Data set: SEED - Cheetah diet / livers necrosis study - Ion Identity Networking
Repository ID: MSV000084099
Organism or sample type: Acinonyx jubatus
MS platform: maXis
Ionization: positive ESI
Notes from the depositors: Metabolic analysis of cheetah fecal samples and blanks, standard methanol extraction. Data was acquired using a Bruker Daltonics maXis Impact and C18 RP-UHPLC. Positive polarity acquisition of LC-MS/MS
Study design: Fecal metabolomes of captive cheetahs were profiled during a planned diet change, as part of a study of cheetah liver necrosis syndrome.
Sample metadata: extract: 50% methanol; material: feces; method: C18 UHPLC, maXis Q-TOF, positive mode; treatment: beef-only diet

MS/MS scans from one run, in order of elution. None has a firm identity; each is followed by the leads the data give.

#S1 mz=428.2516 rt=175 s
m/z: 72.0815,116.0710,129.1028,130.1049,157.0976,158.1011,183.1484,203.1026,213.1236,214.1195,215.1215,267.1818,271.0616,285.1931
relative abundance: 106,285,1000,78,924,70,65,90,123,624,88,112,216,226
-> [M+H]+ of C19H33N5O6; a weak lead is CC(C)C(NC(=O)CN)C(=O)NCC(=O)NC(C(=O)N1CCCC1C(=O)O)C(C)C or something close to it. Class: Polypeptides. Confidence 0.60.
Possible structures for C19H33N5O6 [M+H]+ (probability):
- CC(C)C(NC(=O)CN)C(=O)NCC(=O)NC(C(=O)N1CCCC1C(=O)O)C(C)C (60%)
- something else (40%)
Peak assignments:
- m/z 285.1931 C13H25N4O3+
- m/z 267.1818 C13H23N4O2+
- m/z 214.1195 C9H16N3O3+
- m/z 213.1236 C10H17N2O3+
- m/z 203.1026 C8H15N2O4+
- m/z 157.0976 C7H13N2O2+
- m/z 129.1028 C6H13N2O+
- m/z 116.0710 C5H10NO2+
- m/z 72.0815 C4H10N+

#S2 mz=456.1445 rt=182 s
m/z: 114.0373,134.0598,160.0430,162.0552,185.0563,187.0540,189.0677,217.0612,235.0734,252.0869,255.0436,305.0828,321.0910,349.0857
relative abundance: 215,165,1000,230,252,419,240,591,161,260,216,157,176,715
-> Ion formula probably C19H26N3O8S+. Confidence 0.65.
Peak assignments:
- m/z 349.0857 C16H17N2O5S+
- m/z 321.0910 C15H17N2O4S+
- m/z 305.0828 C14H15N3O3S+•
- m/z 255.0436 C10H11N2O4S+
- m/z 252.0869 C12H14NO5+
- m/z 217.0612 C11H9N2O3+
- m/z 185.0563 C7H9N2O4+
- m/z 162.0552 C9H8NO2+
- m/z 160.0430 C6H10NO2S+
- m/z 134.0598 C8H8NO+
- m/z 114.0373 C5H8NS+

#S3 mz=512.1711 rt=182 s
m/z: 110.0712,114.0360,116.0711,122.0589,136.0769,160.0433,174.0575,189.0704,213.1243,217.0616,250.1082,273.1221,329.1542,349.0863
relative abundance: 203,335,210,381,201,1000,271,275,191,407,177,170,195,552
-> Low-mass fragments fit 116.0711 C5H10NO2+, 110.0712 C5H8N3+. Formula: undetermined. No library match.

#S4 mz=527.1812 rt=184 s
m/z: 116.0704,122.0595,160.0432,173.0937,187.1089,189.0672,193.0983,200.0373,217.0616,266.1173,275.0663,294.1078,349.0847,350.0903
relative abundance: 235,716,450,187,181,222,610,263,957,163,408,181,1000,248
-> Low-mass fragments fit 116.0704 C5H10NO2+. Formula: undetermined. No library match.

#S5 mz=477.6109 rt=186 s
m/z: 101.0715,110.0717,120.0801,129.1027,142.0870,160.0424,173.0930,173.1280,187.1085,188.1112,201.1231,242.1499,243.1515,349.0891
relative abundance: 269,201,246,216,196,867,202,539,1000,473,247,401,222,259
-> Low-mass fragments fit 173.0930 C7H13N2O3+, 142.0870 C7H12NO2+, 129.1027 C6H13N2O+, 110.0717 C5H8N3+, 101.0715 C4H9N2O+. Formula: undetermined. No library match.

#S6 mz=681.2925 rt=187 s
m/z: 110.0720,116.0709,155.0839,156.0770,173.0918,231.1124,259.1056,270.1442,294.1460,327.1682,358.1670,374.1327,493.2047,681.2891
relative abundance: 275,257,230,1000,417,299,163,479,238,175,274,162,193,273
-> Low-mass fragments fit 173.0918 C7H13N2O3+, 156.0770 C6H10N3O2+, 116.0709 C5H10NO2+. Formula: undetermined. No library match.

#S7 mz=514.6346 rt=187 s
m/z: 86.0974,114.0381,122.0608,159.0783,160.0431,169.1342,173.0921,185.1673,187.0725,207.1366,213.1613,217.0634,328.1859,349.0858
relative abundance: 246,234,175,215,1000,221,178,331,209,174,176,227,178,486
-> Low-mass fragments fit 173.0921 C7H13N2O3+, 169.1342 C9H17N2O+, 122.0608 C7H8NO+. Formula: undetermined. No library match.

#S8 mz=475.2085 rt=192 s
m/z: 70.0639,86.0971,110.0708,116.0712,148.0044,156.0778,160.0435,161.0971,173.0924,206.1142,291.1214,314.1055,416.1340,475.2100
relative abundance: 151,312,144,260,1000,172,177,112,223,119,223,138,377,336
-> Likely formula C19H36N2O8S ([M+Na]+, ion C19H36N2NaO8S+). This scan alone may not settle the call. Confidence 0.90.
Possible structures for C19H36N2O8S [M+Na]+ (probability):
- C[N+](C)(C)CC(CC(=O)[O-])OC(=O)CCCCCCCCC(=O)NCCS(=O)(=O)O (in silico) (18%)
- something else (82%)
Peak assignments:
- m/z 475.2100 C19H36N2NaO8S+ precursor
- m/z 173.0924 C7H13N2O3+
- m/z 161.0971 C11H13O+
- m/z 160.0435 C6H10NO2S+
- m/z 148.0044 C2H7NNaO3S+
- m/z 116.0712 C5H10NO2+
- m/z 86.0971 C5H12N+

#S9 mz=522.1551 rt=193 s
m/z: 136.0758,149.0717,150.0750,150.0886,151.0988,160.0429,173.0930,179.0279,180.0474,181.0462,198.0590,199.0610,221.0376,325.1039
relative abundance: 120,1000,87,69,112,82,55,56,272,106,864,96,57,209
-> Ion formula probably C23H28N3O9S+. Confidence 0.57.
Peak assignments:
- m/z 325.1039 C14H17N2O7+
- m/z 221.0376 C10H9N2O2S+
- m/z 198.0590 C9H12NO2S+
- m/z 181.0462 C4H9N2O6+
- m/z 180.0474 C9H10NOS+
- m/z 179.0279 C8H7N2OS+
- m/z 173.0930 C7H13N2O3+
- m/z 160.0429 C6H10NO2S+
- m/z 151.0988 C9H13NO+•
- m/z 149.0717 C8H9N2O+
- m/z 136.0758 C8H10NO+

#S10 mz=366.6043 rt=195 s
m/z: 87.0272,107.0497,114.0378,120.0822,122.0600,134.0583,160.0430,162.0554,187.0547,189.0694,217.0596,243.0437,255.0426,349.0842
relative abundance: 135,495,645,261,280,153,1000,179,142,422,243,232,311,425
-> Low-mass fragments fit 122.0600 C7H8NO+, 107.0497 C7H7O+. Formula: undetermined. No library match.

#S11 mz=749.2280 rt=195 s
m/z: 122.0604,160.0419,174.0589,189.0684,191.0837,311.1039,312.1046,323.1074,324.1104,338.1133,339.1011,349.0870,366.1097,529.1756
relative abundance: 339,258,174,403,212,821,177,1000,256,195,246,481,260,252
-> Likely formula C32H40N6O11S2 ([M+H]+, ion C32H41N6O11S2+). Confidence 0.89.
Possible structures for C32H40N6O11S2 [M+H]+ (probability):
- CC1(C)SC(C(NC(=O)C(NC(=O)C(NC(=O)C(N)c2ccc(O)cc2)C2NC(C(=O)O)C(C)(C)S2)c2ccc(O)cc2)C(=O)O)NC1C(=O)O (35%)
- CC1(C)SC(CNC(=O)C(NC(=O)C(NC(=O)C(NC(=O)O)c2ccc(O)cc2)C2NC(C(=O)O)C(C)(C)S2)c2ccc(O)cc2)NC1C(=O)O (in silico) (6%)
- CC1(C)SC(CN(C(=O)O)C(=O)C(NC(=O)C(NC(=O)C(N)c2ccc(O)cc2)C2NC(C(=O)O)C(C)(C)S2)c2ccc(O)cc2)NC1C(=O)O (in silico) (3%)
- something else (56%)
Peak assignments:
- m/z 174.0589 C7H12NO2S+
- m/z 122.0604 C7H8NO+

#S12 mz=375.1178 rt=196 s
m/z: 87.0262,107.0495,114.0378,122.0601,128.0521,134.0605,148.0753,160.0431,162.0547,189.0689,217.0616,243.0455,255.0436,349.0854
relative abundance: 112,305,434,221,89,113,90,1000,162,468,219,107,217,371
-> Low-mass fragments fit 122.0601 C7H8NO+, 107.0495 C7H7O+. Formula: undetermined. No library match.

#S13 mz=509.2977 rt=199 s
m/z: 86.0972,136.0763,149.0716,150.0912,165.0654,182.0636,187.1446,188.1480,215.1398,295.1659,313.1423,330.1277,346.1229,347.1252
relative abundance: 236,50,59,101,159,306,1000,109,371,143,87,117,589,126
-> Likely formula C25H40N4O7 ([M+H]+, ion C25H41N4O7+). Class: Polypeptides. Confidence 0.88.
Peak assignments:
- m/z 295.1659 C15H23N2O4+
- m/z 215.1398 C10H19N2O3+
- m/z 187.1446 C9H19N2O2+
- m/z 165.0654 C8H9N2O2+
- m/z 150.0912 C9H12NO+
- m/z 149.0716 C8H9N2O+
- m/z 136.0763 C8H10NO+
- m/z 86.0972 C5H12N+

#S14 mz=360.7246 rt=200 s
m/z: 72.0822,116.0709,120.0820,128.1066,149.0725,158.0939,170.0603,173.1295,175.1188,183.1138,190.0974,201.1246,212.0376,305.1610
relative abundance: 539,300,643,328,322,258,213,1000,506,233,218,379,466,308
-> Low-mass fragments fit 116.0709 C5H10NO2+. Formula: undetermined. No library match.

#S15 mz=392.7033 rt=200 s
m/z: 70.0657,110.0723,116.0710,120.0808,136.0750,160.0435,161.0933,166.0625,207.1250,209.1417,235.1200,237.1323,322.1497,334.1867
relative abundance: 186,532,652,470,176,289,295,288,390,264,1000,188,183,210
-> Low-mass fragments fit 120.0808 C8H10N+, 116.0710 C5H10NO2+, 70.0657 C4H8N+. Formula: undetermined. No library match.

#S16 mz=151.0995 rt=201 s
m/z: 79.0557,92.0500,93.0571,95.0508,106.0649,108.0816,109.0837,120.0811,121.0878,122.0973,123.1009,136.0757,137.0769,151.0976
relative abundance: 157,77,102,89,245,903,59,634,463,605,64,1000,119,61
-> Low-mass fragments fit 136.0757 C8H10NO+, 120.0811 C8H10N+, 106.0649 C7H8N+, 92.0500 C6H6N+. Formula: undetermined. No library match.

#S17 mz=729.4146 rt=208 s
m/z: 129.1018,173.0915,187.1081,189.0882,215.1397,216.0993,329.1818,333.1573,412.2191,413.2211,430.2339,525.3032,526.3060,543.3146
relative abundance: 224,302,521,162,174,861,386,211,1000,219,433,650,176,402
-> Ion formula probably C32H57N8O11+. Confidence 0.69.
Peak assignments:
- m/z 543.3146 C24H43N6O8+
- m/z 430.2339 C23H32N3O5+
- m/z 216.0993 C9H10N7+
- m/z 215.1397 C10H19N2O3+
- m/z 187.1081 C8H15N2O3+
- m/z 173.0915 C7H13N2O3+
- m/z 129.1018 C6H13N2O+

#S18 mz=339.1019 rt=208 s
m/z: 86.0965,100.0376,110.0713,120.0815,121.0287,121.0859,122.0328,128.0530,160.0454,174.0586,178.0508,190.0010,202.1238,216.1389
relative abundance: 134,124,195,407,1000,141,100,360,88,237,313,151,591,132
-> Likely formula C15H18N2O5S ([M+H]+, ion C15H19N2O5S+). This scan alone may not settle the call. Confidence 0.79.
Possible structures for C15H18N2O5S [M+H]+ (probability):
- CC1(C)SC(CNC(=O)C(=O)c2ccc(O)cc2)NC1C(=O)O (in silico) (9%)
- CC1(C)SC(C(C=O)NC(=O)c2ccccc2O)NC1C(=O)O (in silico) (3%)
- something else (88%)
Peak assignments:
- m/z 216.1389 C14H18NO+
- m/z 202.1238 C13H16NO+
- m/z 178.0508 C9H8NO3+
- m/z 174.0586 C7H12NO2S+
- m/z 128.0530 C6H10NS+
- m/z 121.0287 C7H5O2+
- m/z 120.0815 C8H10N+
- m/z 86.0965 C5H12N+

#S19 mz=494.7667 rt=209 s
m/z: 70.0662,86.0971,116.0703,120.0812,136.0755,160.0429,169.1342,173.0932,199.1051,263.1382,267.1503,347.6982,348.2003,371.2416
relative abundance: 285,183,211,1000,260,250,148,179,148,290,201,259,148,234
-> Low-mass fragments fit 169.1342 C9H17N2O+, 136.0755 C8H10NO+, 120.0812 C8H10N+, 116.0703 C5H10NO2+, 86.0971 C5H12N+. Formula: undetermined. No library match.

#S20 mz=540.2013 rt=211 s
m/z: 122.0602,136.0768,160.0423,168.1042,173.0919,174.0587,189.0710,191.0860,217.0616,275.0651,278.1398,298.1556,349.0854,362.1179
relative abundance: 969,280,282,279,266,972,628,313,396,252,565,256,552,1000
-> Low-mass fragments fit 173.0919 C7H13N2O3+, 122.0602 C7H8NO+. Formula: undetermined. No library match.

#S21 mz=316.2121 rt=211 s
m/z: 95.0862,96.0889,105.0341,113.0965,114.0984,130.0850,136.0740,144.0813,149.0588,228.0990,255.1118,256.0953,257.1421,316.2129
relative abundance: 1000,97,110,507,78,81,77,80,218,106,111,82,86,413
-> Ion formula probably C16H30NO5+. The call may need more than this one scan. Confidence 0.73.
Peak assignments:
- m/z 316.2129 C16H30NO5+ precursor
- m/z 228.0990 C11H16O5+•
- m/z 144.0813 C10H10N+
- m/z 113.0965 C7H13O+
- m/z 105.0341 C7H5O+
- m/z 95.0862 C7H11+

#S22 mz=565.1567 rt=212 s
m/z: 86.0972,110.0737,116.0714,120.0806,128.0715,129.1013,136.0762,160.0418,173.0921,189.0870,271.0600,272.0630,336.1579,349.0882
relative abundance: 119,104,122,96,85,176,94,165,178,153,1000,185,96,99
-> Low-mass fragments fit 173.0921 C7H13N2O3+, 136.0762 C8H10NO+, 120.0806 C8H10N+, 116.0714 C5H10NO2+. Formula: undetermined. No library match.

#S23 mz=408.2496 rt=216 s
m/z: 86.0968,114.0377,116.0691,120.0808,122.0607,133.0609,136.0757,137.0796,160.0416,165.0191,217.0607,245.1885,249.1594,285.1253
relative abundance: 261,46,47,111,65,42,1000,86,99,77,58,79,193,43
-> [M+H]+ of C21H33N3O5; a weak lead is Neurotensin 11-13, CCC(C)C(NC(=O)C(N)Cc1ccc(O)cc1)C(=O)NC(CC(C)C)C(=O)O or something close to it. Confidence 0.51.
Possible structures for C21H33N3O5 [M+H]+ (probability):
- Tyr-Leu-Leu, CC(C)CC(NC(=O)C(CC(C)C)NC(=O)C(N)Cc1ccc(O)cc1)C(=O)O (10%)
- Neurotensin 11-13, CCC(C)C(NC(=O)C(N)Cc1ccc(O)cc1)C(=O)NC(CC(C)C)C(=O)O (4%)
- Tyr-Leu-Ile, CCC(C)C(NC(=O)C(CC(C)C)NC(=O)C(N)Cc1ccc(O)cc1)C(=O)O (4%)
- something else (82%)
Peak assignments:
- m/z 249.1594 C14H21N2O2+
- m/z 217.0607 C11H9N2O3+
- m/z 165.0191 C8H5O4+
- m/z 136.0757 C8H10NO+
- m/z 133.0609 C4H9N2O3+
- m/z 122.0607 C7H8NO+
- m/z 120.0808 C8H10N+
- m/z 86.0968 C5H12N+

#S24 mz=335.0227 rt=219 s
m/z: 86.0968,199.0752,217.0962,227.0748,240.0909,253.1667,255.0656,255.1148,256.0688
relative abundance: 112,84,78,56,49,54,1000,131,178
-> Losses from the precursor: SO3 to 255.0656. Low-mass fragments fit 86.0968 C5H12N+. Formula: undetermined. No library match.

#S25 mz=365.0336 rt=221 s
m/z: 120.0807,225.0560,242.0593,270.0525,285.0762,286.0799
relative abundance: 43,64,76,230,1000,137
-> Likely formula C16H12O8S ([M+H]+, ion C16H13O8S+). Confidence 0.85.
Peak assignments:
- m/z 285.0762 C16H13O5+ loss of SO3
- m/z 270.0525 C15H10O5+•

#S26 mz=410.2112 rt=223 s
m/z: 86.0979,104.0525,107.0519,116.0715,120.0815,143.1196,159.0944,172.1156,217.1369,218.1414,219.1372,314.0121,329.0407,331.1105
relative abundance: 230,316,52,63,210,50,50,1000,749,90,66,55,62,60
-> Likely formula C20H31N3O4S ([M+H]+, ion C20H32N3O4S+). Confidence 0.97.
Possible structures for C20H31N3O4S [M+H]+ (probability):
- Met-Leu-Phe acetate salt, CSCCC(N)C(=O)NC(CC(C)C)C(=O)NC(Cc1ccccc1)C(=O)O (30%)
- Met-Ile-Phe, CCC(C)C(NC(=O)C(N)CCSC)C(=O)NC(Cc1ccccc1)C(=O)O (10%)
- something else (60%)
Peak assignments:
- m/z 217.1369 C10H21N2OS+
- m/z 172.1156 C9H18NS+
- m/z 159.0944 C7H15N2S+
- m/z 120.0815 C8H10N+
- m/z 116.0715 C5H10NO2+
- m/z 107.0519 C4H11OS+
- m/z 104.0525 C4H10NS+

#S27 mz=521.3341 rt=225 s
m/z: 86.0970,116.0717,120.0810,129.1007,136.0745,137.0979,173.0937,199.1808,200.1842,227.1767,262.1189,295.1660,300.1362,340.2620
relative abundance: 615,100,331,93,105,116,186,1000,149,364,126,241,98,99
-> Ion formula probably C27H45N4O6+. Confidence 0.80.
Peak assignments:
- m/z 295.1660 C15H23N2O4+
- m/z 262.1189 C13H16N3O3+
- m/z 227.1767 C12H23N2O2+
- m/z 199.1808 C11H23N2O+
- m/z 136.0745 C6H8N4+•
- m/z 120.0810 C8H10N+
- m/z 116.0717 C5H10NO2+
- m/z 86.0970 C5H12N+

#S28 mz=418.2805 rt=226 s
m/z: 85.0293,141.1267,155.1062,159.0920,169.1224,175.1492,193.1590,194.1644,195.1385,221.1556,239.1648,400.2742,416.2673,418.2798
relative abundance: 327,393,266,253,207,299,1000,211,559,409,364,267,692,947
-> Likely formula C21H39NO7 ([M+H]+, ion C21H40NO7+). Confidence 0.78.
Peak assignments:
- m/z 418.2798 C21H40NO7+ precursor
- m/z 239.1648 C14H23O3+
- m/z 195.1385 C12H19O2+
- m/z 193.1590 C13H21O+
- m/z 175.1492 C13H19+
- m/z 169.1224 C10H17O2+
- m/z 155.1062 C9H15O2+
- m/z 141.1267 C9H17O+
- m/z 85.0293 C4H5O2+

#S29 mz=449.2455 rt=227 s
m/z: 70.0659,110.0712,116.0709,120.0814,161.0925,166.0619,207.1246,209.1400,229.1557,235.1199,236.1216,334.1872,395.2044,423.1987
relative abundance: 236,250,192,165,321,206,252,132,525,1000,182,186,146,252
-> Reads as magnesium adduct ion (MgC17H37N4O8+). Confidence 0.81.
